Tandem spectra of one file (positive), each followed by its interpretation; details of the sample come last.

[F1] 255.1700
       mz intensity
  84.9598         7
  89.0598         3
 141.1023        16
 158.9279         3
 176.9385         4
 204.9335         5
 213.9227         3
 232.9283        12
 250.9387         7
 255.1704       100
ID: Best ion formula, uncertain: C13H23N2O3+. A better scan would help confirm this. Retention 1.7 min.

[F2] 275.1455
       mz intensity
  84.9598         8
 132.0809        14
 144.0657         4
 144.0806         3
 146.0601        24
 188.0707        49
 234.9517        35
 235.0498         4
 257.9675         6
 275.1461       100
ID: Unknown. Retention 1.7 min.

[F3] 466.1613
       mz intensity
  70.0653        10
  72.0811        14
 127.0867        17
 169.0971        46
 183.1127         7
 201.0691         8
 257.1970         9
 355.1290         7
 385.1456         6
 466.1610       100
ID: Fragments with one fitting formula: 169.0971 C8H13N2O2+, 127.0867 C6H11N2O+, 72.0811 C4H10N+, 70.0653 C4H8N+. Often a marker: 70.0653 (proline immonium); isomers are possible. Retention 1.7 min.

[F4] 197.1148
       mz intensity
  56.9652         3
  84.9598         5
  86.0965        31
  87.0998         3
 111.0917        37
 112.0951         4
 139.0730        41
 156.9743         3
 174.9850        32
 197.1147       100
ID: Fragments with one fitting formula: 86.0965 C5H12N+. Often a marker: 86.0965 (leucine or isoleucine immonium); isomers are possible. Retention 1.7 min.

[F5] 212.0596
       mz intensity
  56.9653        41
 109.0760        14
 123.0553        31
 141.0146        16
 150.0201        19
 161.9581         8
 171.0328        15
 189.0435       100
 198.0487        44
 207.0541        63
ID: Fragments with one fitting formula: 123.0553 C6H7N2O+, 109.0760 C6H9N2+. Retention 1.7 min.

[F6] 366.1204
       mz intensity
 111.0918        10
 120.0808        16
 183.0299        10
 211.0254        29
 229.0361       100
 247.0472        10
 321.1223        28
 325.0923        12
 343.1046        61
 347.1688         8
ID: Fragments with one fitting formula: 120.0808 C8H10N+, 111.0918 C6H11N2+. Often a marker: 120.0808 (phenylalanine immonium); isomers are possible. Retention 1.7 min.

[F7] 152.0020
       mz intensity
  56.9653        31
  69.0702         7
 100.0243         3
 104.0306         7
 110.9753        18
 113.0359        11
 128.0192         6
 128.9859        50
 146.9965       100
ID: Reads as metal adduct ion. Retention 1.7 min.

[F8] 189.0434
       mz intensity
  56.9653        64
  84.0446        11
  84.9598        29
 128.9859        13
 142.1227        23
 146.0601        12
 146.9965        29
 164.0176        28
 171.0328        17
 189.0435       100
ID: Reads as calcium adduct ion (CaC7H12NONa+). Retention 1.7 min.

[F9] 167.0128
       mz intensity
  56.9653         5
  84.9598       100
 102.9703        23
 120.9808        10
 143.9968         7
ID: Reads as inorganic or metal-containing ion. Retention 1.8 min.

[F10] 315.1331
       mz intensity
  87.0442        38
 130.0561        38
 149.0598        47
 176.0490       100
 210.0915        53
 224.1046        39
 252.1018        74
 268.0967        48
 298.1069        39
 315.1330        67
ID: Reads as metal adduct ion. Retention 1.8 min.

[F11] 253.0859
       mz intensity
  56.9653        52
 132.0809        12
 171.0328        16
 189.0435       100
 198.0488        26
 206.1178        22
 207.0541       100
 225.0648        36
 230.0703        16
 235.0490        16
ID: Reads as calcium adduct ion (CaC10H17N2O3+). Retention 1.8 min.

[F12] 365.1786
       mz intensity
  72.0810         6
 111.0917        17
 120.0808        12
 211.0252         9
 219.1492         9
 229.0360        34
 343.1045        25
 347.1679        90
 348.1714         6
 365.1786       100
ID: Likely formula C15H26N4O5 ([M+Na]+, ion C15H26N4NaO5+). Likely class: Polypeptides. Another ion of the same compound would help confirm this. Retention 1.8 min.
Fragment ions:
  365.1786 precursor
  347.1679 C15H24N4NaO4+
  219.1492 C13H19N2O+
  120.0808 C8H10N+
  111.0917 C6H11N2+
  72.0810 C4H10N+

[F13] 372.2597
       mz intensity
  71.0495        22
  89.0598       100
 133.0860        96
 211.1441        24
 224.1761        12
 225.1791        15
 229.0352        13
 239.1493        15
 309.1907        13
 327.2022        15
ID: Likely formula C16H34O8 ([M+NH4]+, ion C16H38NO8+). Likely class: Organooxygen compounds. A better scan would help confirm this. Retention 1.8 min.
Fragment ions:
  327.2022 C14H31O8+
  309.1907 C14H29O7+
  239.1493 C10H23O6+
  89.0598 C4H9O2+
  71.0495 C4H7O+
Structure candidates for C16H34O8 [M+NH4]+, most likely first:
  CCOCCOCCOCCOCCOCCOCCOCCO (26%)
  other (74%)

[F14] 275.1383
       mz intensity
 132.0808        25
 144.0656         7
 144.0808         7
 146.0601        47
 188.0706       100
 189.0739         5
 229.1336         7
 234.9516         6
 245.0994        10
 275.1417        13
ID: [M+H]+ of C15H18N2O3; a weak lead is 3-(1H-indol-3-yl)-2-(2-methylpropanamido)propanoic acid, CC(C)C(=O)NC(Cc1c[nH]c2ccccc12)C(=O)O or something close to it. Likely class: Indoles and derivatives. Retention 1.8 min.
Fragment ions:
  275.1417 precursor
  229.1336 C14H17N2O+
  188.0706 C11H10NO2+
  146.0601 C9H8NO+
  144.0808 C10H10N+
  144.0656 C6H10NO3+
  132.0808 C9H10N+

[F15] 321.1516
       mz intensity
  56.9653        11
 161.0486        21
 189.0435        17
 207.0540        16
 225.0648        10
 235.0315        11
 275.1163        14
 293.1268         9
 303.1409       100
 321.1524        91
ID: Best ion formula, uncertain: C12H26NaO8+. Another ion of the same compound would help confirm this. Retention 1.8 min.
Fragment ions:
  321.1524 precursor
  303.1409 C12H24NaO7+

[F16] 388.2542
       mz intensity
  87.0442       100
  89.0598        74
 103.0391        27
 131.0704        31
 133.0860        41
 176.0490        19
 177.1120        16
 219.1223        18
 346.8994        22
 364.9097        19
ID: Likely Octaethylene glycol, OCCOCCOCCOCCOCCOCCOCCOCCO (C16H34O9, [M+NH4]+). Likely class: Organooxygen compounds. Retention 1.9 min.
Fragment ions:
  177.1120 C8H17O4+ from *CCOCCOCCOCCO
  131.0704 C6H11O3+
  103.0391 C4H7O3+
  89.0598 C4H9O2+ from *CCOCCO
  87.0442 C4H7O2+
Structure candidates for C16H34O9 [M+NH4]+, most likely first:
  Octaethylene glycol, OCCOCCOCCOCCOCCOCCOCCOCCO (83%)
  other (17%)

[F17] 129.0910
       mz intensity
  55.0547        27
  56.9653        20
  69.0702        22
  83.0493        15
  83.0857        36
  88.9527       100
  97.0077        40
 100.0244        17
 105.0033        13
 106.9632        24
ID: Likely formula C7H12O2 ([M+H]+, ion C7H13O2+). Much of the strong signal is not assigned to this ion. Retention 1.9 min.

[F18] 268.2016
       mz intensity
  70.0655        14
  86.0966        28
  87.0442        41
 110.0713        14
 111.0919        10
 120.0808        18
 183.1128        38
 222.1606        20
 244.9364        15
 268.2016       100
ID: Likely formula C14H25N3O2 ([M+H]+, ion C14H26N3O2+). Retention 1.9 min.
Fragment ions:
  268.2016 precursor
  222.1606 C12H20N3O+
  183.1128 C9H15N2O2+
  120.0808 C8H10N+
  111.0919 C6H11N2+
  110.0713 C5H8N3+
  87.0442 C4H7O2+
  86.0966 C5H12N+
  70.0655 C4H8N+

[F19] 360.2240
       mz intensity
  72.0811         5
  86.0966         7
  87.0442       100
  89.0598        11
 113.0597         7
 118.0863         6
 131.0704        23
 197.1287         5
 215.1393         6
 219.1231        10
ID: Best ion formula, uncertain: C14H34NO9+. Retention 1.9 min.
Fragment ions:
  131.0704 C6H11O3+
  113.0597 C6H9O2+
  89.0598 C4H9O2+
  87.0442 C4H7O2+

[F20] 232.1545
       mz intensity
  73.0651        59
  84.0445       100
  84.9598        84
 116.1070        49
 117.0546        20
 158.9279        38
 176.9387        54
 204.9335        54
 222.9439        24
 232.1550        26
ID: Ion formula C11H22NO4+; adduct and structure open. Retention 1.9 min.

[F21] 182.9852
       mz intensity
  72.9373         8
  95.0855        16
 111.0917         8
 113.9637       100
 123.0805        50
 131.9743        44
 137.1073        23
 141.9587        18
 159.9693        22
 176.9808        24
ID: Reads as inorganic or metal-containing ion. A better scan would help confirm this. Retention 1.9 min.

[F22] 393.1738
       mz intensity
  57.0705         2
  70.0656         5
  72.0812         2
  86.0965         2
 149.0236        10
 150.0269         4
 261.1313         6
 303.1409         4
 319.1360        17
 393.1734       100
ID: Losses from the precursor: C5H8O4 to 261.1313. Fragments with one fitting formula: 86.0965 C5H12N+, 72.0812 C4H10N+, 70.0656 C4H8N+, 57.0705 C4H9+. Often a marker: 70.0656 (proline immonium); isomers are possible. Retention 1.9 min.

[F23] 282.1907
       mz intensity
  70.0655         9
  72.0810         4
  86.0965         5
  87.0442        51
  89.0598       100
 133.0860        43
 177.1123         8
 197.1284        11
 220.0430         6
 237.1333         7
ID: Likely formula C12H24O6 ([M+NH4]+, ion C12H28NO6+). Retention 1.9 min.
Fragment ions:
  237.1333 C10H21O6+
  177.1123 C8H17O4+
  89.0598 C4H9O2+
  87.0442 C4H7O2+
Structure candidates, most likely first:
  18-Crown-6, C1COCCOCCOCCOCCOCCO1 as [M+NH4]+ (41%)
  NCCOCCOCCOCCOCCOCCO as [M+H]+ (3%)
  2-(1,4,7,10,13-pentaoxacyclopentadec-2-yl)ethanol, OCCC1COCCOCCOCCOCCO1 as [M+NH4]+ (3%)
  1,2,5,8,13,16-hexaoxacyclooctadecane, C1CCOCCOCCOOCCOCCOC1 as [M+NH4]+ (3%)
  other (50%)

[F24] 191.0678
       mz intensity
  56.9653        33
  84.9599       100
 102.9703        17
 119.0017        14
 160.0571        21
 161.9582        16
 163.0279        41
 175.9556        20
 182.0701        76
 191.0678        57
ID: Not annotated. Retention 1.9 min.

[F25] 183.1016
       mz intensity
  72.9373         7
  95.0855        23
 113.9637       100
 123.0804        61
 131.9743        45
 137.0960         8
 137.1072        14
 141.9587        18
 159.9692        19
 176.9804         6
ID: Ion formula C10H15O3+; adduct and structure open. A better scan would help confirm this. Much of the strong signal is not assigned to this ion. Retention 1.9 min.

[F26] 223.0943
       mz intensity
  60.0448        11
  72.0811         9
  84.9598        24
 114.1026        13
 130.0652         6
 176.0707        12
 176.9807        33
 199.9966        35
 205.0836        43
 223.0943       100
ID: Losses from the precursor: H2O to 205.0836. Fragments with one fitting formula: 130.0652 C9H8N+, 114.1026 C5H12N3+, 72.0811 C4H10N+, 60.0448 C2H6NO+. Retention 1.9 min.

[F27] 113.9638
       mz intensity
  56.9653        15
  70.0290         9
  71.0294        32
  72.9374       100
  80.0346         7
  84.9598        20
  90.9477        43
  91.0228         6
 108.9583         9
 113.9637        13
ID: Reads as iron adduct ion (FeC2H4NO+). Retention 1.9 min.

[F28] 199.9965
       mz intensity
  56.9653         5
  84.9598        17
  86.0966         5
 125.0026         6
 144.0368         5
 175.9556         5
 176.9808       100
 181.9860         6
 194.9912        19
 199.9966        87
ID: Reads as inorganic or metal-containing ion. Retention 1.9 min.

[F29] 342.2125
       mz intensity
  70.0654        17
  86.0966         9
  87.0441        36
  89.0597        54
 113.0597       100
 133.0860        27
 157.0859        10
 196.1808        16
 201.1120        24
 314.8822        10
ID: Likely formula C14H28O8 ([M+NH4]+, ion C14H32NO8+). A better scan would help confirm this. Retention 2.0 min.
Fragment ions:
  157.0859 C8H13O3+
  113.0597 C6H9O2+
  89.0597 C4H9O2+
  87.0441 C4H7O2+
Structure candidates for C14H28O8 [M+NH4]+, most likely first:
  formylmethyl hexaethylene glycol, O=CCOCCOCCOCCOCCOCCOCCO (28%)
  O=C(O)CCCOCCOCCOCCOCCOCCO (in silico) (4%)
  other (68%)

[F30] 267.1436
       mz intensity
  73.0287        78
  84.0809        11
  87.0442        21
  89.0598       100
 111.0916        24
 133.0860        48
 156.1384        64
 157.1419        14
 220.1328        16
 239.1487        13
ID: Losses from the precursor: CO to 239.1487. Fragments with one fitting formula: 156.1384 C9H18NO+, 111.0916 C6H11N2+, 89.0598 C4H9O2+, 87.0442 C4H7O2+, 84.0809 C5H10N+, 73.0287 C3H5O2+. Often a marker: 89.0598 (polyethylene glycol unit); isomers are possible. Retention 2.0 min.

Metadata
Organism: Homo sapiens
MS platform: Q Exactive
Study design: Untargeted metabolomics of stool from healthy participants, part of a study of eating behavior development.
Material: stool
Extract: ethanol-water (9:1)
Clinical group: healthy
Method: C18 RP-UHPLC, Q Exactive, positive mode
Dataset: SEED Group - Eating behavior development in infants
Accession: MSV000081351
